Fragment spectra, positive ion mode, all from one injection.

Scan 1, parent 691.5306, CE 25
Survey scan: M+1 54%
[691.5300,100] C43H72NaO5+ (precursor)
[353.2487,3] C22H34NaO2+
[409.2762,2]
[339.2924,2] C21H39O3+
[361.2730,1] C21H38NaO3+
[408.4510,1]
[603.6220,1]
Ion C43H72NaO5+, likely [M+Na]+ of C43H72O5; structure open. Confidence 0.86. tR 11.4 min.

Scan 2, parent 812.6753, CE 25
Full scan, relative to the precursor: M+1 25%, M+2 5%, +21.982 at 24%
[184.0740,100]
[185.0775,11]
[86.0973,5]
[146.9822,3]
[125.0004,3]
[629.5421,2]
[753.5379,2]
Likely the lipid SM 42:3;O2 (C47H91N2O6P, [M+H]+). The selected precursor is its M+1 isotope peak. Confidence 0.84. tR 11.4 min.

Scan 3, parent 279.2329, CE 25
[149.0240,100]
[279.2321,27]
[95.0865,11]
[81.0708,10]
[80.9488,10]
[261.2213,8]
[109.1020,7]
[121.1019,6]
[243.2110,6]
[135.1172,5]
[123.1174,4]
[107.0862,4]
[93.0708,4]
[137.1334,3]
Ion formula C18H31O2+; adduct and structure open. The spectrum may be mixed. tR 11.4 min.

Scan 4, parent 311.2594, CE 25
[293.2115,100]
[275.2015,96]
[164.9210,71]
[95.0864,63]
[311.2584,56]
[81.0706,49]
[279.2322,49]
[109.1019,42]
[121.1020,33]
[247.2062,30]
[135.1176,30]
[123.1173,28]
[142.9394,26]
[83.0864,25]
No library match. Formula: undetermined. By mass alone: 135.1176 C10H15+, 123.1173 C9H15+, 121.1020 C9H13+, 109.1019 C8H13+, 95.0864 C7H11+, 83.0864 C6H11+, 81.0706 C6H9+. The spectrum may be mixed. tR 11.5 min.

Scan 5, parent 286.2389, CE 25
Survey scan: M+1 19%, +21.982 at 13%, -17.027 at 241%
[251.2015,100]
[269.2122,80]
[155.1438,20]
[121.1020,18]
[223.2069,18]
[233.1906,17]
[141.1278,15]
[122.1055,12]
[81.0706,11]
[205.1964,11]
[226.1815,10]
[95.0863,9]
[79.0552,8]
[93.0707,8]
Ion C16H32NO3+, likely [M+NH4]+ of C16H28O3; structure open. tR 11.5 min.

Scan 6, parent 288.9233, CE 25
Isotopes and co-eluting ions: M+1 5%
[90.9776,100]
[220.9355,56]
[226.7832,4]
Reads as inorganic or metal-containing ion. This scan alone may not settle the call. Confidence 0.78. tR 11.5 min.

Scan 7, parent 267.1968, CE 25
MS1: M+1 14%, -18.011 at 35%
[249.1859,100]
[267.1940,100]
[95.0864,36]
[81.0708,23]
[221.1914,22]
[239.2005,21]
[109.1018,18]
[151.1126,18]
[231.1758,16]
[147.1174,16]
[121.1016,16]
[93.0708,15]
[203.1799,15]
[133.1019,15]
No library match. Formula: undetermined. Mass differences fit 2 H2O to 231.1758, CH2O2 to 221.1914. By mass alone: 133.1019 C10H13+, 121.1016 C9H13+, 109.1018 C8H13+, 95.0864 C7H11+, 93.0708 C7H9+, 81.0708 C6H9+. tR 11.5 min.

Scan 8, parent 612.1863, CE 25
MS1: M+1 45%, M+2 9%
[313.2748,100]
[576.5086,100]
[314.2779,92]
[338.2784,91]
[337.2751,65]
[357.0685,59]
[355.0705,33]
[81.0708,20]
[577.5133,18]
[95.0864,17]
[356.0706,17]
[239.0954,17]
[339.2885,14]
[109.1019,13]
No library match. Formula: undetermined. By mass alone: 109.1019 C8H13+, 95.0864 C7H11+, 81.0708 C6H9+. tR 11.5 min.

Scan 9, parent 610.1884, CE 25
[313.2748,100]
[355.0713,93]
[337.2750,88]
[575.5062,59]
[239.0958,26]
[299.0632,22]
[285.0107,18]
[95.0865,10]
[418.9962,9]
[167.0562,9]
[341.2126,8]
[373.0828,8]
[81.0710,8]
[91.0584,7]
Reads as siloxane background ion. This scan alone may not settle the call. Confidence 0.93. The spectrum may be mixed. tR 11.5 min.

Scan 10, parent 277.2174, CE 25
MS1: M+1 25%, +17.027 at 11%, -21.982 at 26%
[277.2171,100] C18H29O2+ (precursor)
[231.2115,27]
[133.1017,16] C10H13+
[259.2068,16] C18H27O+
[249.2212,15]
[119.0862,12] C9H11+
[165.0915,10] C10H13O2+
[147.1177,10] C11H15+
[121.1018,9] C9H13+
[95.0862,8] C7H11+
[109.1018,8] C8H13+
[135.1175,8] C10H15+
[241.1960,8]
[149.1329,7] C11H17+
Ion formula C18H29O2+; adduct and structure open. Confidence 1.00. tR 11.5 min.

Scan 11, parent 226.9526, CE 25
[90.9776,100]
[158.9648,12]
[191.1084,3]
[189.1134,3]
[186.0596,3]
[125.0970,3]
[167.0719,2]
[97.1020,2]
Probably not a sample metabolite as such: salt cluster ion, C3HO4F3Na3+. Confidence 0.97. The spectrum may be mixed. tR 11.6 min.

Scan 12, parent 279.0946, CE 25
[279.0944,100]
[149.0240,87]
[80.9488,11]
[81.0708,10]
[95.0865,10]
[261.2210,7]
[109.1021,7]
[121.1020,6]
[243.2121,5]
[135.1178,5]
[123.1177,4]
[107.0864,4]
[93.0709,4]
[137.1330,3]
Ion formula probably C18H16OP+. This scan alone may not settle the call. The spectrum may be mixed. tR 11.6 min.

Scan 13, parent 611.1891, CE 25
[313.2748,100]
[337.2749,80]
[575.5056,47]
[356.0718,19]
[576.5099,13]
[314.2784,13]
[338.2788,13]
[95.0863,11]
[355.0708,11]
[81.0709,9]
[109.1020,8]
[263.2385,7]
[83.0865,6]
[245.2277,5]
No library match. Formula: undetermined. By mass alone: 109.1020 C8H13+, 95.0863 C7H11+, 83.0865 C6H11+, 81.0709 C6H9+. The spectrum may be mixed. tR 11.6 min.

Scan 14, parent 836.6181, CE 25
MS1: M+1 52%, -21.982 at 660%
[653.5507,100] C41H74NaO4+
[836.6178,82] C46H88NNaO8P+ (precursor)
[146.9824,71] C2H5NaO4P+
[777.5438,68] C43H79NaO8P+
[631.5690,28]
[86.0973,22] C5H12N+
[465.2410,4] C23H39NaO6P+
[651.5328,3]
[92.9546,3]
[95.0862,2]
[81.0707,2]
Likely the lipid PC 38:2 (C46H88NO8P, [M+Na]+). Another ion of the same compound would help confirm this. Confidence 0.88. tR 11.6 min.

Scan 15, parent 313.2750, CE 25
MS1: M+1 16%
[313.2747,100] C19H37O3+ (precursor)
[271.2272,38]
[95.0864,24] C7H11+
[109.1020,20] C8H13+
[295.2288,19]
[83.0865,18] C6H11+
[81.0708,18] C6H9+
[277.2161,14]
[97.1021,13] C7H13+
[123.1175,13] C9H15+
[217.1962,11] C16H25+
[111.1179,11] C8H15+
[85.1021,10] C6H13+
[235.2065,9]
Ion formula C19H37O3+; adduct and structure open. Possibly formed in the source. Confidence 0.99. tR 11.6 min.

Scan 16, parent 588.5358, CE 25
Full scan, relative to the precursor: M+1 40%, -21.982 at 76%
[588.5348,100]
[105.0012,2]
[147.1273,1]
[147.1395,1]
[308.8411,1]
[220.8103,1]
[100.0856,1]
Ion formula C36H71NNaO3+; adduct and structure open. Another ion of the same compound would help confirm this. tR 11.6 min.

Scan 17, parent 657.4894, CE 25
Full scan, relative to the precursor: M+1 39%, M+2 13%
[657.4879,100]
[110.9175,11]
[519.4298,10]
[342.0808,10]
Ion formula C39H70KO5+; adduct and structure open. Another ion of the same compound would help confirm this. tR 11.6 min.

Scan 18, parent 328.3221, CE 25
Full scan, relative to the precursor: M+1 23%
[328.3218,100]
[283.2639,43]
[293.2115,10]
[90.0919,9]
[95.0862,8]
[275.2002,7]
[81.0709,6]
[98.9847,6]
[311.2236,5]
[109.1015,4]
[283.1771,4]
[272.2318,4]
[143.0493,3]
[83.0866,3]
Ion formula probably C20H42NO2+. This spectrum alone may not be enough to confirm it. tR 11.6 min.

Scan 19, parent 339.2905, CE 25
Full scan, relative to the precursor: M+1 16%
[339.2913,100] C21H39O3+ (precursor)
[279.2319,61]
[95.0863,28] C7H11+
[109.1018,19] C8H13+
[81.0706,19] C6H9+
[135.1174,16] C10H15+
[83.0863,16] C6H11+
[121.1019,16] C9H13+
[97.1020,11] C7H13+
[233.2276,10] C17H29+
[111.1175,9] C8H15+
[123.1171,8] C9H15+
[82.9455,7]
Ion formula C21H39O3+; adduct and structure open. Possibly formed in the source. Confidence 1.00. tR 11.7 min.

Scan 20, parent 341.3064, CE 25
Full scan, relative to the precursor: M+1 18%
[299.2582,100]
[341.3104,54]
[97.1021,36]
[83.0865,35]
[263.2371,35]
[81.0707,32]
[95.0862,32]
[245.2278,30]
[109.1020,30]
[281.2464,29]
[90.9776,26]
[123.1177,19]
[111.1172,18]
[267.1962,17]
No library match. Formula: undetermined. By mass alone: 123.1177 C9H15+, 111.1172 C8H15+, 109.1020 C8H13+, 97.1021 C7H13+, 95.0862 C7H11+, 83.0865 C6H11+, 81.0707 C6H9+. tR 11.7 min.

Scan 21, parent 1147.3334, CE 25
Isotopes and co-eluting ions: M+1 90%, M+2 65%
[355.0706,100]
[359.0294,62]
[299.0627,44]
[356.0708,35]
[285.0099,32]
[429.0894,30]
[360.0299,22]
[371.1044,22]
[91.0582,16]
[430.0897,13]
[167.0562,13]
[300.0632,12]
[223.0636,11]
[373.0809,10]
Reads as siloxane background ion. Confidence 0.95. tR 11.7 min.

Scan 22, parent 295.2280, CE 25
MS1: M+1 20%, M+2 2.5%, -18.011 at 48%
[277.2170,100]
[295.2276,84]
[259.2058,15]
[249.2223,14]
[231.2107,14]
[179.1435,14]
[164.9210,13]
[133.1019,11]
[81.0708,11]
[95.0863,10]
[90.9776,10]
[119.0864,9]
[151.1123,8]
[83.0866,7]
Ion formula C18H31O3+; adduct and structure open. tR 11.7 min.

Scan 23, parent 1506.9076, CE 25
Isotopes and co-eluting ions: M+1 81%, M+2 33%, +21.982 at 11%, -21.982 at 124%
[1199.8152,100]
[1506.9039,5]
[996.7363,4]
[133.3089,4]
[M+Na]+ of C73H133N3O27; a weak lead is CCCCCCCCCCCCCC=CC(O)C(COC1OC(CO)C(OC2OC(CO)C(OC3OC(CO)C(O)C(O)C3NC(C)=O)C(OC3(C(=O)O)CC(O)C(NC(=O)CO)C(C(O)C(O)CO)O3)C2O)C(O)C1O)NC(=O)CCCCCCCCCCCCCCCCCCCCCCC or something close to it. Confidence 0.51. tR 11.7 min.
Ranked candidates for C73H133N3O27 [M+Na]+: CCCCCCCCCCCCCC=CC(O)C(COC1OC(CO)C(OC2OC(CO)C(OC3OC(CO)C(O)C(O)C3NC(C)=O)C(OC3(C(=O)O)CC(O)C(NC(=O)CO)C(C(O)C(O)CO)O3)C2O)C(O)C1O)NC(=O)CCCCCCCCCCCCCCCCCCCCCCC, p=0.21 | something else, p=0.79

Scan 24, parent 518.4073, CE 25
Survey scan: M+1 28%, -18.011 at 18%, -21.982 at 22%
[483.3712,100] C28H51O6+
[313.2742,79]
[227.1286,51] C12H19O4+
[245.1388,50]
[189.1129,27] C9H17O4+
[341.2691,17]
[125.0969,16] C8H13O+
[245.1127,9]
[90.9777,7]
[228.9196,7]
[506.1196,7]
[97.1017,7] C7H13+
[330.8486,6]
Ion formula probably C28H56NO7+. tR 11.7 min.

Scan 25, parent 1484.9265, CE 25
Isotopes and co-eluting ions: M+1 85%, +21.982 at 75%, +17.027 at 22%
[204.0874,100] C8H14NO5+
[264.2693,43]
[186.0768,36] C8H12NO4+
[632.6361,28]
[126.0556,13] C6H8NO2+
[290.0878,12]
[366.1405,12] C24H18N2O2+•
[144.0661,10] C6H10NO3+
[138.0555,9] C7H8NO2+
[794.6902,8]
[614.6260,7]
[168.0661,6] C8H10NO3+
[282.2799,5]
[308.0986,4]
[M+H]+ of C73H133N3O27; a weak lead is CCCCCCCCCCCCCC=CC(O)C(COC1OC(CO)C(OC2OC(CO)C(OC3OC(CO)C(O)C(O)C3NC(C)=O)C(OC3(C(=O)O)CC(O)C(NC(=O)CO)C(C(O)C(O)CO)O3)C2O)C(O)C1O)NC(=O)CCCCCCCCCCCCCCCCCCCCCCC or something close to it. Confidence 0.56. tR 11.8 min.
Ranked candidates for C73H133N3O27 [M+H]+: CCCCCCCCCCCCCC=CC(O)C(COC1OC(CO)C(OC2OC(CO)C(OC3OC(CO)C(O)C(O)C3NC(C)=O)C(OC3(C(=O)O)CC(O)C(NC(=O)CO)C(C(O)C(O)CO)O3)C2O)C(O)C1O)NC(=O)CCCCCCCCCCCCCCCCCCCCCCC, p=0.56 | something else, p=0.44

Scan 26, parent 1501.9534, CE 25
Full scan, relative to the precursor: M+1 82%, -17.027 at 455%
[204.0875,100] C8H14NO5+
[264.2694,36]
[632.6368,32]
[186.0769,32] C8H12NO4+
[366.1406,15]
[290.0876,13]
[794.6902,11]
[126.0557,10] C6H8NO2+
[144.0660,9] C6H10NO3+
[614.6237,9]
[138.0554,8] C7H8NO2+
[956.7318,6]
[1159.8170,6]
[301.5375,5]
Ion formula probably C73H137N4O27+. Another ion of the same compound would help confirm this. Confidence 0.80. tR 11.8 min.

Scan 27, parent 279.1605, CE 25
[149.0240,100] C8H5O3+
[95.0864,12] C7H11+
[81.0708,11] C6H9+
[261.2216,10]
[80.9488,9]
[109.1021,8] C8H13+
[121.1019,8] C9H13+
[123.1175,5] C9H15+
[107.0866,5] C8H11+
[243.2110,5]
[135.1173,4] C10H15+
[93.0709,4] C7H9+
[137.1326,4]
[219.0582,3]
Ion C16H23O4+, likely [M+H]+ of C16H22O4; structure open. Likely class: Benzene and substituted derivatives. Confidence 1.00. The spectrum may be mixed. tR 11.8 min.
Ranked candidates for C16H22O4 [M+H]+: Dibutyl phthalate, CCCCOC(=O)c1ccccc1C(=O)OCCCC, p=0.30 | Diisobutyl phthalate, CC(C)COC(=O)c1ccccc1C(=O)OCC(C)C, p=0.08 | Octyl hydrogen phthalate, CCCCCCCCOC(=O)c1ccccc1C(=O)O, p=0.05 | di-sec-butyl phthalate, CCC(C)OC(=O)c1ccccc1C(=O)OC(C)CC, p=0.04 | bis(2-methylpropyl) benzene-1,4-dicarboxylate, CC(C)COC(=O)c1ccc(C(=O)OCC(C)C)cc1, p=0.03 | something else, p=0.50

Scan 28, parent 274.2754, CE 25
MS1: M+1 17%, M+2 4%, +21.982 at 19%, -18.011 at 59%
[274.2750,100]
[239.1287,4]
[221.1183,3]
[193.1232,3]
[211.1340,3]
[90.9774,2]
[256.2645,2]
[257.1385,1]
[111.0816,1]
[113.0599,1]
Ion formula probably C16H36NO2+. tR 11.8 min.

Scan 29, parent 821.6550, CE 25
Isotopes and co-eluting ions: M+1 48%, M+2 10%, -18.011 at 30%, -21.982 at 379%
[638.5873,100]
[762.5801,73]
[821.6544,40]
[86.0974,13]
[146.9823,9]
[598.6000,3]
Ion formula C46H91N2NaO6P+; adduct and structure open. tR 11.8 min.

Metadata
Species: Mus musculus
Instrument: Thermo Q Exactive Plus Orbitrap
Method: positive mode, reversed phase C18
Genotype: LBP overexpression knock-in (LBP KI/KI)
Time: 16 weeks
Treatment: normal diet
Material: liver
Sample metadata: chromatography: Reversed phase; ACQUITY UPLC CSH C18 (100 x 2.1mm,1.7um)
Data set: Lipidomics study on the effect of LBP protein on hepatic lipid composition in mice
